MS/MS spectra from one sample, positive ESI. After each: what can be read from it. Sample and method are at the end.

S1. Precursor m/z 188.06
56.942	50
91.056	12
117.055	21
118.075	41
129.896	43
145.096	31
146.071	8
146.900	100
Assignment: Reads as inorganic or metal-containing ion. A better scan would help confirm this. (p = 0.78). Eluted at 8.5 min.

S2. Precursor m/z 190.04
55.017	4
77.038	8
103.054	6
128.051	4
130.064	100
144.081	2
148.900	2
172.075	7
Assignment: Reads as inorganic or metal-containing ion. A better scan would help confirm this. (p = 0.78). Eluted at 8.5 min.

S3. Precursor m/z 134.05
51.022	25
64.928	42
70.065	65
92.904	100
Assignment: Reads as inorganic or metal-containing ion. A better scan would help confirm this. (p = 0.78). Eluted at 8.5 min.

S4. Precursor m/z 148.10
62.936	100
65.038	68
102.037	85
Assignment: Reads as inorganic or metal-containing ion. A better scan would help confirm this. (p = 0.78). Eluted at 8.5 min.

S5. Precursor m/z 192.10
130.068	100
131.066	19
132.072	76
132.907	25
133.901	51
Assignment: Reads as inorganic or metal-containing ion. A better scan would help confirm this. (p = 0.78). Eluted at 8.5 min.

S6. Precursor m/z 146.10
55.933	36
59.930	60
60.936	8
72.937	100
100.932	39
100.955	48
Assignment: Reads as inorganic or metal-containing ion. (p = 0.80). Eluted at 8.5 min.

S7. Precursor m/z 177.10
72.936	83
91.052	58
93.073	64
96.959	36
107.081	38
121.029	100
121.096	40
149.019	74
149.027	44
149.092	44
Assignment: Reads as inorganic or metal-containing ion. A better scan would help confirm this. (p = 0.78). Eluted at 8.5 min.

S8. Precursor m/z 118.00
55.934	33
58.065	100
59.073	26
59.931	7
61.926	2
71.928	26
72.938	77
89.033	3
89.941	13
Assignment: Reads as inorganic or metal-containing ion. (p = 0.80). Eluted at 8.5 min.

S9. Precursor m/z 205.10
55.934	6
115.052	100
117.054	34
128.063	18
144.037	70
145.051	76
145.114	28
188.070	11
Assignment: Reads as inorganic or metal-containing ion. A better scan would help confirm this. (p = 0.78). Eluted at 8.5 min.

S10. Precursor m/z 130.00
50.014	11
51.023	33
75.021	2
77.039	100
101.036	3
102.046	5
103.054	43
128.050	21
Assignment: Reads as inorganic or metal-containing ion. A better scan would help confirm this. (p = 0.78). Eluted at 8.5 min.

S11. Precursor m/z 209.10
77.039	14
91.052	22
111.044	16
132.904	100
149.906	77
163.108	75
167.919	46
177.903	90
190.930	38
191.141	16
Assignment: Reads as inorganic or metal-containing ion. A better scan would help confirm this. (p = 0.78). Eluted at 8.5 min.

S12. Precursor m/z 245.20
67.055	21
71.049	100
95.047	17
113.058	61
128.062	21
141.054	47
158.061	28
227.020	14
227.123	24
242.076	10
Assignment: Reads as inorganic or metal-containing ion. A better scan would help confirm this. (p = 0.78). Eluted at 8.5 min.

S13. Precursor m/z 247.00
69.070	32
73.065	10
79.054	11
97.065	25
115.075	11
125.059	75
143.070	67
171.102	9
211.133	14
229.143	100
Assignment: Reads as inorganic or metal-containing ion. A better scan would help confirm this. (p = 0.78). Eluted at 8.5 min.

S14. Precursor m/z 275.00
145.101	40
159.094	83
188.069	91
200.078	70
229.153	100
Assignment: Reads as inorganic or metal-containing ion. A better scan would help confirm this. (p = 0.78). Eluted at 8.5 min.

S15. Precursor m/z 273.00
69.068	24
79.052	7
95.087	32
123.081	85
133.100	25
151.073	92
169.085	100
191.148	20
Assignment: Reads as inorganic or metal-containing ion. A better scan would help confirm this. (p = 0.78). Eluted at 8.5 min.

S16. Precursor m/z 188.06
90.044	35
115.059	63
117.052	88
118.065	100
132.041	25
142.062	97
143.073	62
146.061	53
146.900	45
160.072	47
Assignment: Reads as inorganic or metal-containing ion. A better scan would help confirm this. (p = 0.78). Eluted at 8.5 min.

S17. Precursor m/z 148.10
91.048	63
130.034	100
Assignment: Reads as inorganic or metal-containing ion. A better scan would help confirm this. (p = 0.78) The spectrum may be mixed. Eluted at 8.5 min.

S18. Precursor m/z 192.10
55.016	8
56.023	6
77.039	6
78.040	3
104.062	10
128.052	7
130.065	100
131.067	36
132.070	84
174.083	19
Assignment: Reads as inorganic or metal-containing ion. A better scan would help confirm this. (p = 0.78). Eluted at 8.5 min.

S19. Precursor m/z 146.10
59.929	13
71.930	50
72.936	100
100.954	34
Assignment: Reads as inorganic or metal-containing ion. A better scan would help confirm this. (p = 0.78). Eluted at 8.5 min.

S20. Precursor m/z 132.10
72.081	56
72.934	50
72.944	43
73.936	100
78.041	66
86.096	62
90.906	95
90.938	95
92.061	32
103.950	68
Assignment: Not annotated. Eluted at 8.5 min.

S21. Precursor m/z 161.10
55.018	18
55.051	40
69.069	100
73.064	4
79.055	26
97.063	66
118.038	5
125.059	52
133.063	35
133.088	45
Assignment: Reads as inorganic or metal-containing ion. A better scan would help confirm this. (p = 0.78). Eluted at 8.5 min.

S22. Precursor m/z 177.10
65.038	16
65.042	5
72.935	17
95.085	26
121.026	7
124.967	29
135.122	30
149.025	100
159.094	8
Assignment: Reads as inorganic or metal-containing ion. A better scan would help confirm this. (p = 0.78) The spectrum may be mixed. Eluted at 8.5 min.

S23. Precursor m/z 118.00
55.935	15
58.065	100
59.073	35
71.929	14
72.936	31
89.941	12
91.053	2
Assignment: Reads as inorganic or metal-containing ion. A better scan would help confirm this. (p = 0.78). Eluted at 8.5 min.

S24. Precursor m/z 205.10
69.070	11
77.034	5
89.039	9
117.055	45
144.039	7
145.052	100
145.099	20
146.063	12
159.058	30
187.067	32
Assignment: Reads as inorganic or metal-containing ion. A better scan would help confirm this. (p = 0.78). Eluted at 8.5 min.

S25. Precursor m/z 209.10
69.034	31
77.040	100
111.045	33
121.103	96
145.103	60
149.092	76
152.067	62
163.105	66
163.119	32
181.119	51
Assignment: Reads as inorganic or metal-containing ion. A better scan would help confirm this. (p = 0.78). Eluted at 8.5 min.

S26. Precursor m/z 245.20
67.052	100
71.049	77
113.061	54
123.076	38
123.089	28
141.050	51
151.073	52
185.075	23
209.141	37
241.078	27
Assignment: Reads as inorganic or metal-containing ion. A better scan would help confirm this. (p = 0.78). Eluted at 8.5 min.

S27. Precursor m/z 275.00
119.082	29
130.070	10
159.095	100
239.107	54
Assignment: Reads as inorganic or metal-containing ion. A better scan would help confirm this. (p = 0.78). Eluted at 8.5 min.

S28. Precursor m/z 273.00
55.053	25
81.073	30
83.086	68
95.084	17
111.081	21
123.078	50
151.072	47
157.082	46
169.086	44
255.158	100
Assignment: Reads as inorganic or metal-containing ion. A better scan would help confirm this. (p = 0.78). Eluted at 8.5 min.

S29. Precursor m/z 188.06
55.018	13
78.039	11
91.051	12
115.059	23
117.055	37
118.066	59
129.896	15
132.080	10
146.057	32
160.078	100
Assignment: Reads as inorganic or metal-containing ion. A better scan would help confirm this. (p = 0.78). Eluted at 8.6 min.

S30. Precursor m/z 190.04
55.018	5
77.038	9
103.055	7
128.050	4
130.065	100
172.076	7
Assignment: Reads as inorganic or metal-containing ion. A better scan would help confirm this. (p = 0.78). Eluted at 8.6 min.

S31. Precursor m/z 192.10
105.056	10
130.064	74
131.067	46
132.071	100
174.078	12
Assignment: Reads as inorganic or metal-containing ion. A better scan would help confirm this. (p = 0.78). Eluted at 8.6 min.

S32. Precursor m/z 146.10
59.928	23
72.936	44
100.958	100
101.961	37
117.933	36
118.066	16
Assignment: Reads as inorganic or metal-containing ion. A better scan would help confirm this. (p = 0.78). Eluted at 8.6 min.

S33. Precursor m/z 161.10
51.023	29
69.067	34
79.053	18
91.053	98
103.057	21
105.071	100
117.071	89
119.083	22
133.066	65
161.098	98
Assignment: Reads as inorganic or metal-containing ion. A better scan would help confirm this. (p = 0.78). Eluted at 8.6 min.

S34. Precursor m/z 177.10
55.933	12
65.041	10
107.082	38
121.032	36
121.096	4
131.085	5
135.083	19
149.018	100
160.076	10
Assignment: Reads as inorganic or metal-containing ion. A better scan would help confirm this. (p = 0.78). Eluted at 8.6 min.

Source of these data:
Organism: Mus musculus
Acquired on: ABI Sciex 5600 TripleTOF
Genotype: wild type
Material: serum
Treatment: none (chow diet)
Sample: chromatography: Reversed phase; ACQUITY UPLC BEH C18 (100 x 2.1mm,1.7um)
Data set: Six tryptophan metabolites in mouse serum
